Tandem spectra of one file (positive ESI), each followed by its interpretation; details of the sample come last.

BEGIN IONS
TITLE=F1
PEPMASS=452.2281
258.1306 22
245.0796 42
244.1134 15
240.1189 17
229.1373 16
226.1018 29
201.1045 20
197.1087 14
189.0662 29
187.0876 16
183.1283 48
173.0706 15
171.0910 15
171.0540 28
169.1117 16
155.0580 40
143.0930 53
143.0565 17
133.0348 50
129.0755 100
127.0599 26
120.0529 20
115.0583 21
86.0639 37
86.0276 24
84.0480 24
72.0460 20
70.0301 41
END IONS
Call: Low-mass fragments fit 143.0930 C5H11N4O+. No formula scored well. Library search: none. Elutes at 2.4 min.

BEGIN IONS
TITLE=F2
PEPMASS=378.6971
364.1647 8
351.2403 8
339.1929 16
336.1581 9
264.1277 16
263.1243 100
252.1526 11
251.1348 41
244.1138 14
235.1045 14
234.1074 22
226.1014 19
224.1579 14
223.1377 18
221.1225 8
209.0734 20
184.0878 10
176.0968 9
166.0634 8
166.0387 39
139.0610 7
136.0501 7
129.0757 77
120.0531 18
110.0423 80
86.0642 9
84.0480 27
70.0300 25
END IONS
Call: Low-mass fragments fit 139.0610 C5H7N4O+, 136.0501 C6H6N3O+. No formula scored well. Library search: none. Elutes at 2.4 min.

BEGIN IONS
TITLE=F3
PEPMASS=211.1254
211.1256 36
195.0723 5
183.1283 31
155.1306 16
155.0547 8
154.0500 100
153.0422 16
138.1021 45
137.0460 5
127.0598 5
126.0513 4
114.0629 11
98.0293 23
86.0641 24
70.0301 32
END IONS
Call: No formula scored well. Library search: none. Elutes at 2.6 min.

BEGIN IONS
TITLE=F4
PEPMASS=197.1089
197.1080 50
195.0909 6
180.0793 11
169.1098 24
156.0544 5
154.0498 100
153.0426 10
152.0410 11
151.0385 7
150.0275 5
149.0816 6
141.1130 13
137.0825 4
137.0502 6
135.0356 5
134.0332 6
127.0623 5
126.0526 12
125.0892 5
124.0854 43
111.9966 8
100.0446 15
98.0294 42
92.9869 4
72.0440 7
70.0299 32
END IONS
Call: No formula scored well. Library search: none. Elutes at 4.4 min.

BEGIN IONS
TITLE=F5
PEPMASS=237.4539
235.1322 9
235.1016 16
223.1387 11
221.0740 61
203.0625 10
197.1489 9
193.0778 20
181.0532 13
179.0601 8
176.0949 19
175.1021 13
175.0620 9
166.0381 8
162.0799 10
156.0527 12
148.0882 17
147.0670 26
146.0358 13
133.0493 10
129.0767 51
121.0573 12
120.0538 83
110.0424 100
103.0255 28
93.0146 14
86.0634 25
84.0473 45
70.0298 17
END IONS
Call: No formula scored well. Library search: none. Elutes at 2.5 min.

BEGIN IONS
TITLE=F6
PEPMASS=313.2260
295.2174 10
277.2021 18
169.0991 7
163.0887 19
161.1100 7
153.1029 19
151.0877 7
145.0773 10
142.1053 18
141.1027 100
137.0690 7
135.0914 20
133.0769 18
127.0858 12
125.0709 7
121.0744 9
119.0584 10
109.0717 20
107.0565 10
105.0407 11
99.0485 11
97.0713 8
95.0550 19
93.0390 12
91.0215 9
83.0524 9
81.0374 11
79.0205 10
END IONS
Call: Low-mass fragments fit 141.1027 C7H13N2O+, 135.0914 C8H11N2+, 125.0709 C6H9N2O+. No formula scored well. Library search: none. Elutes at 4.1 min.

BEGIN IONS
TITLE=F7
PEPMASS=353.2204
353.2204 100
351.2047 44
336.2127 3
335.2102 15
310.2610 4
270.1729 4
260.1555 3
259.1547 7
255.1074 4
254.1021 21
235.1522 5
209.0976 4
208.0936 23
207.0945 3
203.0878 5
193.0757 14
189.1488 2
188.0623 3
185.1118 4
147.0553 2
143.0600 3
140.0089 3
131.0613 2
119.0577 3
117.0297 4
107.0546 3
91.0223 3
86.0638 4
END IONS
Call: Losses from the precursor: H2O to 335.2102. Low-mass fragments fit 143.0600 C9H7N2+. No formula scored well. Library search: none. Elutes at 4.1 min.

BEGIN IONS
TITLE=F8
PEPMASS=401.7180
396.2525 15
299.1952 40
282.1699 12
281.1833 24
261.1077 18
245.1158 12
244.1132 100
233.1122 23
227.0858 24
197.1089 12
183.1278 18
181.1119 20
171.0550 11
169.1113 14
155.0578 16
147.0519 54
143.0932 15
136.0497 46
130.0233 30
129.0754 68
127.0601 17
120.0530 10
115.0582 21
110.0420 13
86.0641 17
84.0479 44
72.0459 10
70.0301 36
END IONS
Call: Low-mass fragments fit 143.0932 C5H11N4O+. No formula scored well. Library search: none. Elutes at 2.3 min.

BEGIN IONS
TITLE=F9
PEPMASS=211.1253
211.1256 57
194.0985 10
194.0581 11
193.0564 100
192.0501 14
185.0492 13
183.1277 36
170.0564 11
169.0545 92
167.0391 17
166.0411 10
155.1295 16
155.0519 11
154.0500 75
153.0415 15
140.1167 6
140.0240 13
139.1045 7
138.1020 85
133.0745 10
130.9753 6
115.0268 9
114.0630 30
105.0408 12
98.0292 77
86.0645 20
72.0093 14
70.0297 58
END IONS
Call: Losses from the precursor: NH3 to 194.0985. No formula scored well. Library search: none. Elutes at 4.0 min.

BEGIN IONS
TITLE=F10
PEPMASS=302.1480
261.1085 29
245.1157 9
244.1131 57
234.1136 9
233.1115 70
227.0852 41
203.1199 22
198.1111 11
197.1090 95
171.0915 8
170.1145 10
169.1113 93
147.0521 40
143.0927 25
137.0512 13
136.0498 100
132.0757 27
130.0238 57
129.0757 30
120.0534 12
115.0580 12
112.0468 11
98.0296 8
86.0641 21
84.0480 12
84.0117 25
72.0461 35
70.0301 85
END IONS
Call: Low-mass fragments fit 171.0915 C11H11N2+, 143.0927 C5H11N4O+. No formula scored well. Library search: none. Elutes at 2.4 min.

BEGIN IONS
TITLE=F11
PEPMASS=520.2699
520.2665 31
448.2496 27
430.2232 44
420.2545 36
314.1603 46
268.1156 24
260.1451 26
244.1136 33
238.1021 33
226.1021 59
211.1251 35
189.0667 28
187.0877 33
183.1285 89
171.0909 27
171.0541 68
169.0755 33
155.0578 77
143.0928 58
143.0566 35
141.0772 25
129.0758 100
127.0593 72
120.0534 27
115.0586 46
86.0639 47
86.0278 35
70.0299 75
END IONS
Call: Low-mass fragments fit 143.0928 C5H11N4O+, 141.0772 C5H9N4O+. No formula scored well. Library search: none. Elutes at 2.4 min.

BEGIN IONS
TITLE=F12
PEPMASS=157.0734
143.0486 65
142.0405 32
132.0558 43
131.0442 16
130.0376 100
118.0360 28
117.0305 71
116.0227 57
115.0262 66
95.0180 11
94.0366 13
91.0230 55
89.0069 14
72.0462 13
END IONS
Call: Losses from the precursor: C3H6 to 115.0262. No formula scored well. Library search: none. Elutes at 2.2 min.

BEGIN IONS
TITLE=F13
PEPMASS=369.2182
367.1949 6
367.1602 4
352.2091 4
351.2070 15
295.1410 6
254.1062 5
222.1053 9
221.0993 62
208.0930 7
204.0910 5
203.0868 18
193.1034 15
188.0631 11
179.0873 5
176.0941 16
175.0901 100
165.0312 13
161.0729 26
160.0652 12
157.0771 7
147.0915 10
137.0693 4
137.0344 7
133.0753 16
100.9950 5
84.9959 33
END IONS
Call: Losses from the precursor: H2O to 351.2070. Low-mass fragments fit 147.0915 C9H11N2+. No formula scored well. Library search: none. Elutes at 4.3 min.

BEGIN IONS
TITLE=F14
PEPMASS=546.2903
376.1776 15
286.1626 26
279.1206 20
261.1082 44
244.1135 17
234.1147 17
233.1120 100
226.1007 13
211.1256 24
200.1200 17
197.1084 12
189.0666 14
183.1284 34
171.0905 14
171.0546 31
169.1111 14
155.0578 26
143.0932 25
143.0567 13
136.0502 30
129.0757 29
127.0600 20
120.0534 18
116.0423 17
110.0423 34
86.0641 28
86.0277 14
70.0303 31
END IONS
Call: Low-mass fragments fit 143.0932 C5H11N4O+. No formula scored well. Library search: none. Elutes at 2.7 min.

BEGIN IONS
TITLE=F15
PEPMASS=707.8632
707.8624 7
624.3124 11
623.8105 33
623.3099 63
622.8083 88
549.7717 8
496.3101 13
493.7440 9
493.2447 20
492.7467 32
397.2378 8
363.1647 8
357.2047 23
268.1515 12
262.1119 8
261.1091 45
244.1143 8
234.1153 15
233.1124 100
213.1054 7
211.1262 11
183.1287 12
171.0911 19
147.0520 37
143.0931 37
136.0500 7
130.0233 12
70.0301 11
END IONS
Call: Low-mass fragments fit 171.0911 C11H11N2+, 143.0931 C5H11N4O+, 136.0500 C6H6N3O+. No formula scored well. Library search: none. Elutes at 2.8 min.

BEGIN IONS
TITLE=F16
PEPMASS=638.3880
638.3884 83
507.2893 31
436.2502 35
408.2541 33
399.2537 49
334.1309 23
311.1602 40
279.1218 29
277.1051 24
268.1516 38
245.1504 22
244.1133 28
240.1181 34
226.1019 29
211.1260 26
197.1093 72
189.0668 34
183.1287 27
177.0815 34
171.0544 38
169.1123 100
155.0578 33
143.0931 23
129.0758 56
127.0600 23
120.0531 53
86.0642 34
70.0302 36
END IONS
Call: Low-mass fragments fit 143.0931 C5H11N4O+. No formula scored well. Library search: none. Elutes at 2.8 min.

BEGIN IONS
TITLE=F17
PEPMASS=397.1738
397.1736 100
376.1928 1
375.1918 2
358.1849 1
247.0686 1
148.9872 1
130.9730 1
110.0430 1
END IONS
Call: Best ion formula, uncertain: C20H26N2NaO5+. This scan alone may not settle the call. Elutes at 4.6 min.

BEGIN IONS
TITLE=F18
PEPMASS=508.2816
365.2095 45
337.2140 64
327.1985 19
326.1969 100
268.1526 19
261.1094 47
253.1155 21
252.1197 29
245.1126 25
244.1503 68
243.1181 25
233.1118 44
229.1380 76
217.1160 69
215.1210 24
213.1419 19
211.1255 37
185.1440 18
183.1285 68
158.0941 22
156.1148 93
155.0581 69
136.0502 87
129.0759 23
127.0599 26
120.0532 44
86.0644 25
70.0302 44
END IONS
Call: Low-mass fragments fit 136.0502 C6H6N3O+. No formula scored well. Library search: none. Elutes at 3.0 min.

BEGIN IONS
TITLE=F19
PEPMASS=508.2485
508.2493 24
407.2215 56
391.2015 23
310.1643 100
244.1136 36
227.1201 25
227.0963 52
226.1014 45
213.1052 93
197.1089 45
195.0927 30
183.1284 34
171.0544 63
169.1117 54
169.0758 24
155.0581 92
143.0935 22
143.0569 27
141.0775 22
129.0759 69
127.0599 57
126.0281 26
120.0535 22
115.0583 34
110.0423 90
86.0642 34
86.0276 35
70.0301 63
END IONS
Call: Low-mass fragments fit 141.0775 C5H9N4O+. No formula scored well. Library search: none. Elutes at 2.3 min.

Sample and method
Study organism: Skin microbe isolates
MS platform: impact HD
Preparation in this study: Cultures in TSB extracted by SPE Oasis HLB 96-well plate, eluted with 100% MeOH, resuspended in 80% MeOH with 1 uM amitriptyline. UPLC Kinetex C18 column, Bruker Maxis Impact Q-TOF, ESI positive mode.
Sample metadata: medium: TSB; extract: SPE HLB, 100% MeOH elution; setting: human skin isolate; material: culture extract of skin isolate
Study: Human Skin Microbiome Isolates
